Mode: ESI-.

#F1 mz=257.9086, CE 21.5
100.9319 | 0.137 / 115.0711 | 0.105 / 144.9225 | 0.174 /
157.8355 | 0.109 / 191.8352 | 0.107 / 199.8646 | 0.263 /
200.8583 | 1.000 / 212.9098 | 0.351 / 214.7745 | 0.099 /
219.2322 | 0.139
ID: Reads as inorganic or metal-containing ion. RT = 9.7 min

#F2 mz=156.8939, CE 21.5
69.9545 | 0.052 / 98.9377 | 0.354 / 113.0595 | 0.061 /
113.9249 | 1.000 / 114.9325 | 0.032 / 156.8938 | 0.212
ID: Reads as inorganic or metal-containing ion. The spectrum may be mixed. RT = 9.7 min

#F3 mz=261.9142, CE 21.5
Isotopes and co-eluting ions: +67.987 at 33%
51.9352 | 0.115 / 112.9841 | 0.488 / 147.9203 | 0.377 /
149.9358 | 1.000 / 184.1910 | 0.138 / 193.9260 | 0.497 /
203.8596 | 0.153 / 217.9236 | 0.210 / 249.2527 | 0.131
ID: Reads as inorganic or metal-containing ion. RT = 9.7 min

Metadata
Organism or sample type: Solanum lycopersicum
Mass spectrometer: Thermo Q Exactive Plus Orbitrap
Extract: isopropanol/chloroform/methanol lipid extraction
Treatment: control (no waterlogging)
Material: roots
Method: C30 reversed phase, negative mode
Strain: Moneymaker
This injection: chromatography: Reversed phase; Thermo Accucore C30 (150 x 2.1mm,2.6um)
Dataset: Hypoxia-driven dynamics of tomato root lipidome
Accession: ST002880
